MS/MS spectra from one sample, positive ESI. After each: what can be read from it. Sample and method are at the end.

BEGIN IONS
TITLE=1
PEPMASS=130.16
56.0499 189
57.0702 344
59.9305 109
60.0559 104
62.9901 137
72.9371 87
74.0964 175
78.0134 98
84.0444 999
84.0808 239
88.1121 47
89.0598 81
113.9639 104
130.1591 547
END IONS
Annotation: Fragments with one fitting formula: 74.0964 C4H12N+, 57.0702 C4H9+. Eluted at 550 s.

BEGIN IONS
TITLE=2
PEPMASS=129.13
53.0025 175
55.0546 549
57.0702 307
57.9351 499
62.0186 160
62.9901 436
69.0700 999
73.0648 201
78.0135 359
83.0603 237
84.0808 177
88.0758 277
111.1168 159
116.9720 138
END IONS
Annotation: No annotation. Eluted at 550 s.

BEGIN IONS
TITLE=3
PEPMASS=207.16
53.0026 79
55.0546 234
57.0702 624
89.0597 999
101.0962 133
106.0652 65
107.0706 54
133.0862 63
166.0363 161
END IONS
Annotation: Fragments with one fitting formula: 133.0862 C6H13O3+, 107.0706 C4H11O3+, 106.0652 C7H8N+, 101.0962 C6H13O+, 89.0597 C4H9O2+, 57.0702 C4H9+. Often a marker: 89.0597 (polyethylene glycol unit); isomers are possible. Eluted at 551 s.

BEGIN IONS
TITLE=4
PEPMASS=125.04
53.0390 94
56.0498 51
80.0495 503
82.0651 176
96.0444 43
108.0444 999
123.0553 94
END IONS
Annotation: No annotation. Eluted at 555 s.

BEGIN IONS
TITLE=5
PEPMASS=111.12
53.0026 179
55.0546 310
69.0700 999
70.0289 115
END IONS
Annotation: Unknown. Eluted at 555 s.

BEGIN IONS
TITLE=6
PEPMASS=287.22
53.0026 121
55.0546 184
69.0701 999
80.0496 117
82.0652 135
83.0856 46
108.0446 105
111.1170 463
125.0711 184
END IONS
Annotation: Fragments with one fitting formula: 111.1170 C8H15+, 82.0652 C5H8N+, 80.0496 C5H6N+, 69.0701 C5H9+, 55.0546 C4H7+. Eluted at 555 s.

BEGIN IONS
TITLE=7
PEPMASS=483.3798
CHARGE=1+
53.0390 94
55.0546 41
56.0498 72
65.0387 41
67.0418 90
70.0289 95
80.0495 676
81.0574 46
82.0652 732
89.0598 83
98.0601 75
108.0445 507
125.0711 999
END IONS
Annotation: Fragments with one fitting formula: 125.0711 C6H9N2O+, 108.0445 C6H6NO+, 98.0601 C5H8NO+, 89.0598 C4H9O2+, 82.0652 C5H8N+, 80.0495 C5H6N+, 70.0289 C3H4NO+, 56.0498 C3H6N+, 53.0390 C4H5+. Eluted at 556 s.

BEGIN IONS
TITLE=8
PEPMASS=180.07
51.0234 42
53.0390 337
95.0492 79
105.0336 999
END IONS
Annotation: No annotation. Eluted at 558 s.

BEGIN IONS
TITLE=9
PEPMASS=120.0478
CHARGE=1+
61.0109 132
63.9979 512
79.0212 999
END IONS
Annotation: Not annotated. Eluted at 558 s.

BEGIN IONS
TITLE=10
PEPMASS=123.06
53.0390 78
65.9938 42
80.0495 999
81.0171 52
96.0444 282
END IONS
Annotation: Not annotated. Eluted at 558 s.

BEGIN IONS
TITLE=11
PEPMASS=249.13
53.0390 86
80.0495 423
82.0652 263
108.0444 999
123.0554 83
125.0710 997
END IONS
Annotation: The ion at 125.0710 would be the monomer if this is a proton-bound dimer. Fragments with one fitting formula: 53.0390 C4H5+. Eluted at 559 s.

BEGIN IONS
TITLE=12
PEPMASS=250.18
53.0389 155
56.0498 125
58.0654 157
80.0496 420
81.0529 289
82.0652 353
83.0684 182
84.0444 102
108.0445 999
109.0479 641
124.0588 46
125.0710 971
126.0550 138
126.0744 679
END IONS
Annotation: Fragments with one fitting formula: 126.0550 C6H8NO2+, 108.0445 C6H6NO+, 84.0444 C4H6NO+, 82.0652 C5H8N+, 80.0496 C5H6N+, 58.0654 C3H8N+, 56.0498 C3H6N+, 53.0389 C4H5+. Eluted at 560 s.

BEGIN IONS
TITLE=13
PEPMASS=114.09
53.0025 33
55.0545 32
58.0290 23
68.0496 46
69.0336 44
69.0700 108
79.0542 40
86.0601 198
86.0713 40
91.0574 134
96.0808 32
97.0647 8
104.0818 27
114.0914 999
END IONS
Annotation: Fragments with one fitting formula: 96.0808 C6H10N+, 86.0713 C3H8N3+, 86.0601 C4H8NO+, 69.0700 C5H9+, 69.0336 C4H5O+, 68.0496 C4H6N+, 58.0290 C2H4NO+, 55.0545 C4H7+. Eluted at 561 s.

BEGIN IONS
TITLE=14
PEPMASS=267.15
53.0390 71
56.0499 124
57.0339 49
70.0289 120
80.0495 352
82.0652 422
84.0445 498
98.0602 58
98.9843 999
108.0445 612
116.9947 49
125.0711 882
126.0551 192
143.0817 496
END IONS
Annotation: Fragments with one fitting formula: 108.0445 C6H6NO+, 84.0445 C4H6NO+, 82.0652 C5H8N+, 80.0495 C5H6N+, 70.0289 C3H4NO+, 56.0499 C3H6N+, 53.0390 C4H5+. Often a marker: 84.0445 (glutamate or glutamine fragment); isomers are possible. Eluted at 564 s.

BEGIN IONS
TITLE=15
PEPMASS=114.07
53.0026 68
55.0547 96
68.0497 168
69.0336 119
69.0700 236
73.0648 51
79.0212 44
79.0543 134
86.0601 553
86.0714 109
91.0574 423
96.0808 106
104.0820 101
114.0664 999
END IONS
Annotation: Unassigned. Eluted at 565 s.

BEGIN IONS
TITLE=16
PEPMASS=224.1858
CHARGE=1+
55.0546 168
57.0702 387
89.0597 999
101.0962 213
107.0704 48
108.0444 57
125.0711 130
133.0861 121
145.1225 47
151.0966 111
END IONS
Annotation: Fragments with one fitting formula: 151.0966 C6H15O4+. Eluted at 567 s.

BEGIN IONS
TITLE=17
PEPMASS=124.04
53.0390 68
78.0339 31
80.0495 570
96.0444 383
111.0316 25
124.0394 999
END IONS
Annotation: Fragments with one fitting formula: 96.0444 C5H6NO+, 80.0495 C5H6N+, 78.0339 C5H4N+, 53.0390 C4H5+. Eluted at 568 s.

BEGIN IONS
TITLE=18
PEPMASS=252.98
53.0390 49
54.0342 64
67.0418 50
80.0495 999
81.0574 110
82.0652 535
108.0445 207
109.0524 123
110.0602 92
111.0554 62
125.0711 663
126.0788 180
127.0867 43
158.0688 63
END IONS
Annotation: Unknown. Eluted at 569 s.

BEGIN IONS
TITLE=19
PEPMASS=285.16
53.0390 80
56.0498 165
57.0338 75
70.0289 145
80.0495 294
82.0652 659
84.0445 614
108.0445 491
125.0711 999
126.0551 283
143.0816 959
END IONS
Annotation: The ion at 143.0816 would be the monomer if this is a proton-bound dimer. Fragments with one fitting formula: 126.0551 C6H8NO2+, 125.0711 C6H9N2O+, 108.0445 C6H6NO+, 84.0445 C4H6NO+, 82.0652 C5H8N+, 80.0495 C5H6N+, 70.0289 C3H4NO+, 57.0338 C3H5O+, 56.0498 C3H6N+, 53.0390 C4H5+. Often a marker: 84.0445 (glutamate or glutamine fragment); isomers are possible. Eluted at 571 s.

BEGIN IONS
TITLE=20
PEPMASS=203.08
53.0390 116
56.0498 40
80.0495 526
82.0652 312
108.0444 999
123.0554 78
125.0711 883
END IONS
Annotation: Fragments with one fitting formula: 125.0711 C6H9N2O+, 123.0554 C6H7N2O+, 108.0444 C6H6NO+, 82.0652 C5H8N+, 80.0495 C5H6N+, 53.0390 C4H5+. Eluted at 571 s.

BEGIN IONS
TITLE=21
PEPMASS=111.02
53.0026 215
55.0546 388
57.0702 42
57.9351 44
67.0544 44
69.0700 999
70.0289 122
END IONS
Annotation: No confident match or formula. Eluted at 572 s.

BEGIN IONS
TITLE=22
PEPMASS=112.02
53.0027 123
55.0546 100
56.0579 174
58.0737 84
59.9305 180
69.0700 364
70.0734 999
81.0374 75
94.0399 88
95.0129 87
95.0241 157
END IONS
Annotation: No annotation. Eluted at 573 s.

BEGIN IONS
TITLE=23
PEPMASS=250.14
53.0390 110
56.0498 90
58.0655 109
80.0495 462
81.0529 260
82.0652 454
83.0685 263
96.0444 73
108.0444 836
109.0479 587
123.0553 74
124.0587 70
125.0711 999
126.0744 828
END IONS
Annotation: Fragments with one fitting formula: 96.0444 C5H6NO+, 82.0652 C5H8N+, 80.0495 C5H6N+, 58.0655 C3H8N+, 56.0498 C3H6N+, 53.0390 C4H5+. Eluted at 573 s.

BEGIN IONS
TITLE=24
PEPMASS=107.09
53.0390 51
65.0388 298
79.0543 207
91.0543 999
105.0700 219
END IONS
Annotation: No confident match or formula. Eluted at 575 s.

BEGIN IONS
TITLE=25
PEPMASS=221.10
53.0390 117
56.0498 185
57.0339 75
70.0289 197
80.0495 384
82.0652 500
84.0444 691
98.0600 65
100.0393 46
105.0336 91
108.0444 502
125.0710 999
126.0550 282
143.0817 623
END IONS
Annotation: Fragments with one fitting formula: 143.0817 C6H11N2O2+, 126.0550 C6H8NO2+, 125.0710 C6H9N2O+, 108.0444 C6H6NO+, 98.0600 C5H8NO+, 84.0444 C4H6NO+, 82.0652 C5H8N+, 80.0495 C5H6N+, 70.0289 C3H4NO+, 57.0339 C3H5O+, 56.0498 C3H6N+, 53.0390 C4H5+. Often a marker: 84.0444 (glutamate or glutamine fragment); isomers are possible. Eluted at 575 s.

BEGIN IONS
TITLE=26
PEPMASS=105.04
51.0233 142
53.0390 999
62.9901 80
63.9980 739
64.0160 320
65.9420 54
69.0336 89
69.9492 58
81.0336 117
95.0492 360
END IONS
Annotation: Unassigned. Eluted at 576 s.

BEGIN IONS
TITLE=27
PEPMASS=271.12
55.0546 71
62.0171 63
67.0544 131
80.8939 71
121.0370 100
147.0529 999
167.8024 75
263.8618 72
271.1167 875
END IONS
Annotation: Fragments with one fitting formula: 67.0544 C5H7+, 55.0546 C4H7+. Eluted at 580 s.

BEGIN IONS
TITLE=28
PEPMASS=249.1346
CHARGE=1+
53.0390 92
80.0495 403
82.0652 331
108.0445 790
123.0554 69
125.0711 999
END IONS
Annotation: The ion at 125.0711 would be the monomer if this is a proton-bound dimer. Fragments with one fitting formula: 125.0711 C6H9N2O+, 123.0554 C6H7N2O+, 108.0445 C6H6NO+, 82.0652 C5H8N+, 80.0495 C5H6N+, 53.0390 C4H5+. Eluted at 581 s.

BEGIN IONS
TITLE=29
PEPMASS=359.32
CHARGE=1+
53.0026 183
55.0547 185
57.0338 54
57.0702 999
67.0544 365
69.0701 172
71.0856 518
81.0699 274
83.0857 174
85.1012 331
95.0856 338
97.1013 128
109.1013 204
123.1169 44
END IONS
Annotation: Fragments with one fitting formula: 109.1013 C8H13+, 97.1013 C7H13+, 95.0856 C7H11+, 85.1012 C6H13+, 83.0857 C6H11+, 81.0699 C6H9+, 71.0856 C5H11+, 69.0701 C5H9+, 67.0544 C5H7+, 57.0702 C4H9+, 57.0338 C3H5O+, 55.0547 C4H7+. Eluted at 582 s.

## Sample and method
Instrument: Q Exactive
Sample metadata: material: metabolite standard mixture 3 (sugars, organic acids, phosphates, nucleotides); method: MS/MS fragmentation, positive mode; run type: standard
Dataset: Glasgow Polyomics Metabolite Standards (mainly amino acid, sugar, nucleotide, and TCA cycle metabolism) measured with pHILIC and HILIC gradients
